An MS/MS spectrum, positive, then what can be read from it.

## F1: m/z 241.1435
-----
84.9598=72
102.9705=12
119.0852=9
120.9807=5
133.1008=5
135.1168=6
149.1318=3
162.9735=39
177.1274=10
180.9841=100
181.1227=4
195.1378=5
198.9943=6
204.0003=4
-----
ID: Tentative composition C13H21O4+. The call may need more than this one scan. Some main peaks are unassigned, so the spectrum may be mixed. Eluted at 162 s.

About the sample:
Instrument: Q Exactive
Preparation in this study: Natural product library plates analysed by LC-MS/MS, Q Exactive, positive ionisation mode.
Method: Q Exactive, positive mode
Material: natural product library plate
Project: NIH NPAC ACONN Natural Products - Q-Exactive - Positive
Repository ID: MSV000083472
